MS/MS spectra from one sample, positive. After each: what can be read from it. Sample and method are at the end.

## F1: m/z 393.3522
strong (>30%): 393.3510 [C29H45+ (precursor)] 95.0855 [C7H11+] 121.1010 81.0701 [C6H9+] 109.1009 [C8H13+] 159.1165 [C12H15+]
medium (5-30%): 149.1322 [C11H17+] 187.1478 [C14H19+] 107.0857 [C8H11+] 137.1324 [C10H17+] 119.0856 [C9H11+] 93.0698 [C7H9+] 177.1638 [C13H21+] 69.0701 [C5H9+] 123.1169 [C9H15+] 135.1165 [C10H15+] 157.1011 [C12H13+] 147.1165 [C11H15+] 163.1481 [C12H19+] 145.1008 [C11H13+] 57.0703 [C4H9+] 189.1636 [C14H21+]
Interpretation: Tentative composition C29H45+. Retention 7.8 min.

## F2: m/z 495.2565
strong (>30%): 495.2556 [C24H40NaO9+ (precursor)] 439.1933 [C20H32NaO9+ loss of C4H8]
medium (5-30%): 383.1307 [C16H24NaO9+] 327.0679 [C12H16NaO9+] 95.0855 [C7H11+]
weak (<5%): 211.0939 [C9H16NaO4+] 309.0594 109.1010 [C8H13+] 57.0704 [C4H9+] 477.3357 81.0699 [C6H9+] 97.1011 [C7H13+] 285.2405 111.0440 [C6H7O2+] 135.1165 [C10H15+] 83.0854 [C6H11+] 383.2063 [C20H31O7+] 337.1251 [C15H22NaO7+] 71.0859 85.1011 69.0703 125.0963
Interpretation: Tentative composition C24H40NaO9+. Another ion of the same compound would help confirm this. Retention 7.8 min.

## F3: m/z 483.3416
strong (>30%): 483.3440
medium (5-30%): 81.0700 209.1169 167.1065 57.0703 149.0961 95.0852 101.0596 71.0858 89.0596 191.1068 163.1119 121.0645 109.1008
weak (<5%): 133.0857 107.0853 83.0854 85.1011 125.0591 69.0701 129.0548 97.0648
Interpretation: Tentative formulas, best first: C26H47N2O6+ (100% of fragment height). By mass alone: 163.1119 C11H15O+, 149.0961 C10H13O+, 133.0857 C6H13O3+, 129.0548 C6H9O3+, 121.0645 C8H9O+, 109.1008 C8H13+, 107.0853 C8H11+, 101.0596 C5H9O2+, 97.0648 C6H9O+, 95.0852 C7H11+, 89.0596 C4H9O2+, 85.1011 C6H13+, 83.0854 C6H11+, 81.0700 C6H9+, 71.0858 C5H11+, 69.0701 C5H9+, 57.0703 C4H9+. Retention 7.8 min.

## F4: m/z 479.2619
strong (>30%): 479.2600 [C24H40NaO8+ (precursor)]
medium (5-30%): 423.2001 [C20H32NaO8+ loss of C4H8] 81.0698 [C6H9+] 95.0856 [C7H11+] 109.1008 [C8H13+] 207.0996 [C10H16NaO3+] 57.0703 [C4H9+] 67.0545 [C5H7+]
weak (<5%): 89.0598 [C4H9O2+] 107.0853 [C8H11+] 191.1058 [C12H15O2+] 79.0543 [C6H7+] 117.9686 269.9680 69.0701 [C5H9+] 113.1323 [C8H17+] 93.0703 [C7H9+] 123.1175 [C9H15+]
Interpretation: Tentatively CC(C)(C)OC(=O)CCOCCOCCOCCOCCOCCOCc1ccccc1 (C24H40O8, [M+Na]+). This scan alone may not settle the call. Retention 7.8 min.
Structure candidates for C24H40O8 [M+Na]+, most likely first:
  CC(C)(C)OC(=O)CCOCCOCCOCCOCCOCCOCc1ccccc1 (0.53)
  other (0.47)

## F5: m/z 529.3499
strong (>30%): 319.2243 [C18H32NaO3+] 529.3508 [C30H50NaO6+ (precursor)]
medium (5-30%): 233.1146 [C12H18NaO3+]
weak (<5%): 95.0853 [C7H11+] 189.1631 201.1640 107.0853
Interpretation: Ion C30H50NaO6+, likely [M+Na]+ of C30H50O6; structure open. This scan alone may not settle the call. Retention 7.8 min.

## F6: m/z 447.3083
strong (>30%): 447.3072 [C25H44NaO5+ (precursor)] 321.2398 [C18H34NaO3+]
medium (5-30%): 149.0567 [C7H10NaO2+] 165.0519 [C7H10NaO3+] 179.1065 [C11H15O2+] 95.0853 [C7H11+] 81.0700 [C6H9+]
weak (<5%): 109.1015 [C8H13+] 93.0696 [C7H9+] 107.0854 [C8H11+] 105.0697 [C8H9+] 121.1010 111.0806 [C7H11O+] 163.1114 [C11H15O+] 71.0857 [C5H11+] 145.1013 97.1009 125.0961 79.0548 69.0700 133.1008 67.0541
Interpretation: Ion C25H44NaO5+, likely [M+Na]+ of C25H44O5; structure open. Retention 7.9 min.

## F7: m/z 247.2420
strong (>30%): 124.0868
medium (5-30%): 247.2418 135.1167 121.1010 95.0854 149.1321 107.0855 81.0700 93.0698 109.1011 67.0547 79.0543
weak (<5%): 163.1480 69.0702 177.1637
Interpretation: Composition C18H31+; not identified further. Much of the strong signal is not assigned to this ion. Retention 7.9 min.

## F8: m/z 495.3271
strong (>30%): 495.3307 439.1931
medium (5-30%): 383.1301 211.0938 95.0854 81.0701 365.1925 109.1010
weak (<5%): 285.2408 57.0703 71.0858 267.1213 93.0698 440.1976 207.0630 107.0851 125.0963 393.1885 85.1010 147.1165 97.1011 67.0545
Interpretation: By mass alone: 109.1010 C8H13+, 95.0854 C7H11+, 93.0698 C7H9+, 81.0701 C6H9+, 71.0858 C5H11+, 57.0703 C4H9+. Retention 7.9 min.

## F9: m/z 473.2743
strong (>30%): 113.0232 [C5H5O3+]
medium (5-30%): 203.0183 [C7H7O7+] 231.0133 [C8H7O8+] 57.0703 [C4H9+] 169.0857 [C9H13O3+] 159.0288 [C6H7O5+] 315.1433 [C15H23O7+] 69.0338 [C4H5O+] 259.0812 [C11H15O7+] 185.0081 [C7H5O6+] 287.0756 [C12H15O8+]
weak (<5%): 166.9976 371.2051 157.0131
Interpretation: Ion C24H41O9+, likely [M+H]+ of C24H40O9; structure open. Class: Carboxylic acids and derivatives. Retention 7.9 min.
Structure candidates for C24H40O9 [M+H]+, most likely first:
  tetrabutyl oxolane-2,3,4,5-tetracarboxylate, CCCCOC(=O)C1OC(C(=O)OCCCC)C(C(=O)OCCCC)C1C(=O)OCCCC (0.15)
  tetrakis(2-methylpropyl) oxolane-2,3,4,5-tetracarboxylate, CC(C)COC(=O)C1OC(C(=O)OCC(C)C)C(C(=O)OCC(C)C)C1C(=O)OCC(C)C (0.13)
  other (0.72)

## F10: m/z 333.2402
strong (>30%): 333.2398 [C19H34NaO3+ (precursor)]
medium (5-30%): 57.0703 [C4H9+] 71.0858 [C5H11+] 95.0854 [C7H11+] 133.1010 [C10H13+] 69.0701 [C5H9+] 85.1010 [C6H13+] 109.1011 [C8H13+] 147.1161 [C11H15+] 81.0702 [C6H9+] 107.0855 [C8H11+] 161.1322 [C12H17+] 105.0698 [C8H9+] 123.1166 [C9H15+] 175.1478 [C13H19+] 121.1011 97.1011 [C7H13+] 83.0855 [C6H11+] 119.0854 [C9H11+] 93.0699 [C7H9+] 135.1167 [C10H15+] 111.0441 [C6H7O2+]
Interpretation: Tentatively the lipid FA 18:2;O methyl ester (C19H34O3, [M+Na]+). Another ion of the same compound would help confirm this. Retention 7.9 min.

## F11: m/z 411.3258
strong (>30%): 161.1322 [C12H17+] 81.0700 [C6H9+] 95.0855 [C7H11+] 147.1167 [C11H15+] 135.1167 [C10H15+] 69.0701 [C5H9+] 121.1012 191.1796 [C14H23+] 107.0854 [C8H11+]
medium (5-30%): 393.3519 109.1009 [C8H13+] 83.0856 [C6H11+] 145.1005 [C11H13+] 159.1169 [C12H15+] 123.1166 [C9H15+] 133.1012 [C10H13+] 343.2225 119.0855 [C9H11+] 351.3044 [C26H39+ loss of C2H4O2] 57.0703 [C4H9+] 203.1793 [C15H23+] 105.0699 [C8H9+]
Interpretation: Tentative composition C28H43O2+. Retention 7.9 min.

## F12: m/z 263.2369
strong (>30%): 263.2368 [C18H31O+ (precursor)] 245.2263 [C18H29+ loss of H2O] 95.0855 [C7H11+] 81.0700 [C6H9+] 109.1011 [C8H13+]
medium (5-30%): 67.0546 [C5H7+] 133.1011 [C10H13+] 161.1323 [C12H17+] 121.1011 119.0855 [C9H11+] 147.1167 [C11H15+] 123.1167 [C9H15+] 135.1166 [C10H15+] 93.0699 [C7H9+] 107.0854 [C8H11+] 175.1479 [C13H19+ loss of C5H12O] 149.1326 [C11H17+] 57.0704 [C4H9+] 69.0702 [C5H9+] 105.0698 [C8H9+] 163.1484 [C12H19+] 83.0856 [C6H11+]
Interpretation: Composition C18H31O+; not identified further. Class: Fatty Acyls. Retention 7.9 min.

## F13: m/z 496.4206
strong (>30%): 89.0597 133.0858 57.0703 [C4H9+]
medium (5-30%): 71.0858 [C5H11+] 103.0753 [C5H11O2+] 85.1012 [C6H13+] 59.0496 [C3H7O+] 441.2080 366.1957 177.1125 479.3957 [C26H55O7+ loss of NH3] 97.1012 [C7H13+] 147.1011 [C7H15O3+] 283.1740 [C12H27O7+] 385.1471 83.0856 [C6H11+] 69.0702 [C5H9+]
weak (<5%): 297.1898 [C13H29O7+] 95.0854 365.1929 73.0650 107.0701
Interpretation: Tentatively 3,6,9,12,15,18-Hexaoxadotriacontan-1-ol, CCCCCCCCCCCCCCOCCOCCOCCOCCOCCOCCO or a related isomer (C26H54O7, [M+NH4]+). Class: Organooxygen compounds. Retention 7.9 min.
Structure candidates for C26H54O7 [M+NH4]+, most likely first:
  3,6,9,12,15,18-Hexaoxadotriacontan-1-ol, CCCCCCCCCCCCCCOCCOCCOCCOCCOCCOCCO (0.56)
  other (0.44)

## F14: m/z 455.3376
strong (>30%): 97.1012 125.0959 189.1119 95.0855 83.0856 57.0703 71.0857 81.0700 109.1011
medium (5-30%): 55.0547 107.0855 85.1011 69.0701 67.0544 227.1269 437.3426 123.1166 211.2061 79.0546 171.1020 135.1171 93.0702
Interpretation: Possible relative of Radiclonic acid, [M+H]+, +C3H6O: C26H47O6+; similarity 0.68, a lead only. Tentative formulas, best first: C26H47O6+ (97% of fragment height). By mass alone: 171.1020 C9H15O3+, 135.1171 C10H15+, 125.0959 C8H13O+, 123.1166 C9H15+, 109.1011 C8H13+, 107.0855 C8H11+, 97.1012 C7H13+, 95.0855 C7H11+, 93.0702 C7H9+, 85.1011 C6H13+, 83.0856 C6H11+, 81.0700 C6H9+, 79.0546 C6H7+, 71.0857 C5H11+, 69.0701 C5H9+, 67.0544 C5H7+, 57.0703 C4H9+, 55.0547 C4H7+. Retention 7.9 min.

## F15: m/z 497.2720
strong (>30%): 497.2708 [C24H42NaO9+ (precursor)] 89.0597 [C4H9O2+] 441.2087 [C20H34NaO9+ loss of C4H8] 133.0857 [C6H13O3+] 57.0704 [C4H9+]
medium (5-30%): 71.0857 [C5H11+] 85.1011 [C6H13+] 139.0751 [C8H11O2+] 385.1457 [C16H26NaO9+] 103.0755 [C5H11O2+] 95.0854 [C7H11+] 125.0596 [C7H9O2+] 69.0701 [C5H9+] 167.0699 [C9H11O3+] 59.0495 [C3H7O+] 479.3434 81.0699 [C6H9+] 97.1012 [C7H13+] 67.0546 [C5H7+] 95.0490 [C6H7O+] 93.0699 [C7H9+] 121.1010
Interpretation: Ion C24H42NaO9+, likely [M+Na]+ of C24H42O9; structure open. This scan alone may not settle the call. Retention 7.9 min.

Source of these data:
Source given for the study: environmental samples
Instrument: Q Exactive
Preparation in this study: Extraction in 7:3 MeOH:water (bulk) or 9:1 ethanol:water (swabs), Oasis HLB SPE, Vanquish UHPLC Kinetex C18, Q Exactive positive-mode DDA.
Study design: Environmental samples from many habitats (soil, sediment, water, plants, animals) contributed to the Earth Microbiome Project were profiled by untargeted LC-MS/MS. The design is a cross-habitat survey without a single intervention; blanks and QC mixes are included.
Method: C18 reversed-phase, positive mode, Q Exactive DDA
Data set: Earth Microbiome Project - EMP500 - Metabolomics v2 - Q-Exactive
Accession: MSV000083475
